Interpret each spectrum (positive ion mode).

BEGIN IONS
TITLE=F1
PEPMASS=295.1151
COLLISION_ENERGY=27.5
150.0776 100 C6H8N5+
END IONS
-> Ion C11H15N6O4+, likely [M+H]+ of C11H14N6O4; structure open. Likely class: Purine nucleosides. Confidence 0.89.
Chance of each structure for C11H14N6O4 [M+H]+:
- CNc1ncnc2c1ncn2C1OC(C(N)=O)C(O)C1O: 0.27
- CNc1ncnc2c1ncn2C1OC(CN=O)C(O)C1O (in silico): 0.03
- not listed: 0.70

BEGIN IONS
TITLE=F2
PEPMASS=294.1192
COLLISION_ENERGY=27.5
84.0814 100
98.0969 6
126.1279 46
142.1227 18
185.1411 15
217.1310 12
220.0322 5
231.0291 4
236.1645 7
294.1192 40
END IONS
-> Low-mass fragments fit 98.0969 C6H12N+. No formula scored well. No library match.

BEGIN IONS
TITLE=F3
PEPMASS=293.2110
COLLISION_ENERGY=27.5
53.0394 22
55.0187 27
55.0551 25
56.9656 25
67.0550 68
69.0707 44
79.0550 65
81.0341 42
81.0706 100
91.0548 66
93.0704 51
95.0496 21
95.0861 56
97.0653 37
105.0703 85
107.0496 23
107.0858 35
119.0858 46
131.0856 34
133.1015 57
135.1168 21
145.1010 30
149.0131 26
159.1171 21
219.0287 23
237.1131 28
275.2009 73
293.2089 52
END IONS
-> Neutral losses: H2O to 275.2009. Low-mass fragments fit 159.1171 C12H15+, 145.1010 C11H13+, 135.1168 C10H15+, 133.1015 C10H13+, 131.0856 C10H11+, 119.0858 C9H11+, 107.0858 C8H11+, 107.0496 C7H7O+, 105.0703 C8H9+, 97.0653 C6H9O+, 95.0861 C7H11+, 95.0496 C6H7O+, 93.0704 C7H9+, 91.0548 C7H7+. Often a marker: 91.0548 (benzyl or tropylium); isomers are possible. No formula scored well. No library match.

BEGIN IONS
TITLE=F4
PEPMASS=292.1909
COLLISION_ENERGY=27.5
67.0551 7 C5H7+
84.0815 100 C5H10N+
107.0495 9 C7H7O+
126.1280 75 C8H16N+
144.1384 7 C8H18NO+
213.1146 5
256.1331 8
274.1437 17
292.1900 57 C17H26NO3+ (precursor)
END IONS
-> Ion C17H26NO3+, likely [M+H]+ of C17H25NO3; structure open. Confidence 0.87.

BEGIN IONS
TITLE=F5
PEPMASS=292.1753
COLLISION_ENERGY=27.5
55.0551 5 C4H7+
70.0660 4 C4H8N+
81.0706 8 C6H9+
82.0658 14 C5H8N+
84.0815 14 C5H10N+
85.0291 5 C4H5O2+
98.9758 5
112.0760 4 C6H10NO+
124.1123 25 C8H14N+
130.0864 14 C6H12NO2+
142.1228 100 C8H16NO+
202.0603 4
274.1649 23 C13H24NO5+
292.1755 80 C13H26NO6+ (precursor)
END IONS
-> Best ion formula, uncertain: C13H26NO6+. Confidence 0.59.

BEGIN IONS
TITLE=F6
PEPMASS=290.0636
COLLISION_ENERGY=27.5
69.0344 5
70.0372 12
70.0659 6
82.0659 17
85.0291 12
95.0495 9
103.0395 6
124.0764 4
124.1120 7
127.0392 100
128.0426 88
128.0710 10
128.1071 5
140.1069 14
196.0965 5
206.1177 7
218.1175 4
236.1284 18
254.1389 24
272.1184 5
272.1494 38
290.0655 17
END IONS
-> Low-mass fragments fit 128.0710 C6H10NO2+, 127.0392 C6H7O3+, 103.0395 C4H7O3+, 95.0495 C6H7O+. No formula scored well. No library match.

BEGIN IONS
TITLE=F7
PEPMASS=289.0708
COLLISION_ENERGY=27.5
69.0343 6 C4H5O+
81.0341 5 C5H5O+
85.0289 5 C4H5O2+
107.0496 22 C7H7O+
121.0288 8 C7H5O2+
123.0443 5 C7H7O2+
127.0392 100 C6H7O3+
135.0439 4 C8H7O2+
139.0390 12 C7H7O3+
141.0701 5 C11H9+
149.0235 58 C8H5O3+
153.0184 20 C7H5O4+
163.0391 5 C9H7O3+
169.0650 7 C12H9O+
197.0596 10 C13H9O2+
215.0703 68 C13H11O3+
243.0655 92 C14H11O4+
257.1281 5
271.0600 38 C15H11O5+
289.0676 4
END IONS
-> [M+H]+ of C15H12O6, probably Dihydrokaempferol, O=C1c2c(O)cc(O)cc2OC(c2ccc(O)cc2)C1O. Likely class: Flavonoids. Confidence 0.70.
Chance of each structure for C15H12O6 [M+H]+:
- Dihydrokaempferol, O=C1c2c(O)cc(O)cc2OC(c2ccc(O)cc2)C1O: 0.70
- not listed: 0.30

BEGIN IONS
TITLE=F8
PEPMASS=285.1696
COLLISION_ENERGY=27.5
55.0551 26 C4H7+
57.0344 46 C3H5O+
67.0551 40 C5H7+
79.0550 38 C6H7+
81.0342 94 C5H5O+
81.0706 54 C6H9+
83.0499 21 C5H7O+
83.0862 37 C6H11+
85.0291 89 C4H5O2+
91.0549 43 C7H7+
93.0705 28 C7H9+
95.0497 45 C6H7O+
105.0703 38 C8H9+
111.0808 25 C7H11O+
119.0859 31 C9H11+
147.1171 26 C11H15+
157.1014 25 C12H13+
161.0602 19
165.0701 31
175.1120 29 C12H15O+
193.0652 25
193.1225 94 C12H17O2+
210.0676 21
211.1329 86 C12H19O3+
221.0598 28
225.0909 50
253.0862 100
285.1687 60 C15H25O5+ (precursor)
END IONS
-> Ion C15H25O5+, likely [M+H]+ of C15H24O5; structure open. Confidence 0.71.
Chance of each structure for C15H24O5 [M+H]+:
- O=C(CCCCCCCc1ccco1)OCC(O)CO (in silico): 0.11
- CCC=CCC1C(=O)CCC1CC(=O)OCC(O)CO: 0.10
- not listed: 0.79

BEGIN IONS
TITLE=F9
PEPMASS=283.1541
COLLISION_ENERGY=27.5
55.0187 49 C3H3O+
55.0551 83 C4H7+
57.0344 72 C3H5O+
67.0551 49 C5H7+
69.0707 22 C5H9+
79.0550 68 C6H7+
81.0342 41 C5H5O+
81.0706 78 C6H9+
83.0134 43 C4H3O2+
83.0498 51 C5H7O+
83.0863 46 C6H11+
91.0549 51 C7H7+
93.0705 91 C7H9+
95.0496 28 C6H7O+
95.0861 29 C7H11+
105.0705 38 C8H9+
107.0496 31 C7H7O+
107.0860 44 C8H11+
109.0654 25 C7H9O+
117.0703 30 C9H9+
119.0859 31 C9H11+
121.1014 33 C9H13+
123.0809 37 C8H11O+
135.1171 51 C10H15+
145.1014 59 C11H13+
163.1120 89 C11H15O+
209.1175 24 C12H17O3+
283.1537 100 C15H23O5+ (precursor)
END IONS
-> Ion C15H23O5+, likely [M+H]+ of C15H22O5; structure open. Confidence 0.81.

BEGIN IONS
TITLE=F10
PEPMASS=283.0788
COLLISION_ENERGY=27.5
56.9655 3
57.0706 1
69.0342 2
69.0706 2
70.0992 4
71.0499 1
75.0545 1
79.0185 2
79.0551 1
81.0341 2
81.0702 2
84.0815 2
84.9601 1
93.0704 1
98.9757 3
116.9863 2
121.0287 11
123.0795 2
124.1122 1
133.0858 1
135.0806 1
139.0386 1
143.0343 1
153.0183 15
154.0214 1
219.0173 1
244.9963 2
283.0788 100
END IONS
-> Low-mass fragments fit 143.0343 C6H7O4+, 133.0858 C6H13O3+, 93.0704 C7H9+, 81.0702 C6H9+, 81.0341 C5H5O+. No formula scored well. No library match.

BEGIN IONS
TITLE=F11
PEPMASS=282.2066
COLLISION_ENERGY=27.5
56.0503 3 C3H6N+
56.9657 4
67.0551 4 C5H7+
69.0344 4 C4H5O+
82.0658 5 C5H8N+
84.0814 14 C5H10N+
85.0290 6 C4H5O2+
85.0654 4 C5H9O+
98.9757 3
120.0811 6 C8H10N+
127.0392 7 C6H7O3+
148.1121 7 C10H14N+
150.0774 4
153.0185 8
166.1229 7 C10H16NO+
174.0914 4
176.1072 16
194.1178 4 C11H16NO2+
194.1539 3 C12H20NO+
202.1226 5 C13H16NO+
204.1021 62
206.1540 9 C13H20NO+
216.1017 6
224.1646 54 C13H22NO2+
246.1121 4
264.1226 3
264.1951 6
282.2058 100 C16H28NO3+ (precursor)
END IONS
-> Best ion formula, uncertain: C16H28NO3+. Confidence 0.61.

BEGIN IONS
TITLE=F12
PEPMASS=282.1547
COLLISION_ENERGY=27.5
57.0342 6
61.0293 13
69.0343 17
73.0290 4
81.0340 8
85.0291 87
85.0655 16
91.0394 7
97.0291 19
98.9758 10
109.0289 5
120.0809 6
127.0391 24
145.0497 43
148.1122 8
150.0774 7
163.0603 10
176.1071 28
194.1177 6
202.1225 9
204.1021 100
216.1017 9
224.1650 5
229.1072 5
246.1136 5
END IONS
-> Low-mass fragments fit 163.0603 C6H11O5+, 150.0774 C6H8N5+, 97.0291 C5H5O2+, 91.0394 C3H7O3+, 81.0340 C5H5O+. No formula scored well. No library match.

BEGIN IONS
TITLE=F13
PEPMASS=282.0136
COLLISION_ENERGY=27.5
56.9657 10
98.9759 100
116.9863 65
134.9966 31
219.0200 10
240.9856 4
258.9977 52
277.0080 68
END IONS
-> Reads as calcium adduct ion (CaC6H12NO9+). Confidence 0.74.

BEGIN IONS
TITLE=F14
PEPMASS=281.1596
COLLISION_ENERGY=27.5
57.0706 81 C4H9+
59.0499 19 C3H7O+
63.0448 56 C2H7O2+
67.0549 32 C5H7+
69.0341 46 C4H5O+
69.0708 37 C5H9+
76.9153 24
79.0548 22 C6H7+
81.0339 28 C5H5O+
81.0703 23 C6H9+
85.0288 46 C4H5O2+
91.0546 70 C7H7+
95.0857 37 C7H11+
97.0285 28 C5H5O2+
97.0532 25
98.9756 81
105.0703 42 C8H9+
109.0288 31 C6H5O2+
115.0547 20 C9H7+
119.0857 41 C9H11+
119.1072 100 C6H15O2+
127.0387 25 C6H7O3+
133.1012 22 C10H13+
137.0232 27 C7H5O3+
147.0917 45
153.0181 26
267.9961 22
272.1090 42
END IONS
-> Best ion formula, uncertain: C12H25O7+. Confidence 0.59.

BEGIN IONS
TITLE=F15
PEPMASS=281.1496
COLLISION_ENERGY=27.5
69.0343 4 C4H5O+
147.0917 88 C9H11N2+
281.1497 100 C14H21N2O4+ (precursor)
END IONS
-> Best ion formula, uncertain: C14H21N2O4+. Confidence 0.77.

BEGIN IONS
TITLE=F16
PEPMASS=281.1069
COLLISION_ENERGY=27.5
81.0454 13 C4H5N2+
82.0533 9
122.0716 21 C6H8N3+
123.0794 100 C6H9N3+•
165.0772 7 C7H9N4O+
281.1068 68 C12H17N4O2S+ (precursor)
END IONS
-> Tentatively Cc1ncc(Cn2c(C)c(CCO)sc2=O)c(N)n1 (C12H16N4O2S, [M+H]+). Confidence 0.66.
Chance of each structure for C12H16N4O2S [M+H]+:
- Cc1ncc(Cn2c(C)c(CCO)sc2=O)c(N)n1: 0.66
- not listed: 0.34

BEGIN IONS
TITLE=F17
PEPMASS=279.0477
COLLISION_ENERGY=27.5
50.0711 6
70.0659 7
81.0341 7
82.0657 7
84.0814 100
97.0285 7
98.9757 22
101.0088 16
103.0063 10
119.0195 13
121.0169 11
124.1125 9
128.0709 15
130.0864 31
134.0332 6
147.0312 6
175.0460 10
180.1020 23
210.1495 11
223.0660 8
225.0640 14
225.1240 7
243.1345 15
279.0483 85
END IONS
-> Low-mass fragments fit 130.0864 C6H12NO2+, 128.0709 C6H10NO2+, 97.0285 C5H5O2+. No formula scored well. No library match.

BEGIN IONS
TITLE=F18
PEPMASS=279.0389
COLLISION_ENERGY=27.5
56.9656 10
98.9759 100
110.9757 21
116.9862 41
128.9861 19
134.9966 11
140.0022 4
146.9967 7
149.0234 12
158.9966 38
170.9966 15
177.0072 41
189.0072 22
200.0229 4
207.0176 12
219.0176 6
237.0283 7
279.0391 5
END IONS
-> Reads as calcium adduct ion (CaC8H15O8+). Confidence 0.93.

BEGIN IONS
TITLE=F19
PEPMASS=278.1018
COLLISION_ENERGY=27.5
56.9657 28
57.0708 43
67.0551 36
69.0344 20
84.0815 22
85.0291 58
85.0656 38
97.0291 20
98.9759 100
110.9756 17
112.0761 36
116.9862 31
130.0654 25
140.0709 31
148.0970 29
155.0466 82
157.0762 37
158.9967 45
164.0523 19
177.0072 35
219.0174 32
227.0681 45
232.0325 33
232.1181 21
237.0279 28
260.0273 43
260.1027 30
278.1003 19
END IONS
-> Low-mass fragments fit 157.0762 C10H9N2+, 148.0970 C6H14NO3+, 140.0709 C7H10NO2+, 130.0654 C9H8N+, 112.0761 C6H10NO+, 97.0291 C5H5O2+. Often a marker: 130.0654 (indole methylene); isomers are possible. No formula scored well. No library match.

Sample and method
Species named by the depositors: Punica granatum
Acquired on: Q Exactive
Study: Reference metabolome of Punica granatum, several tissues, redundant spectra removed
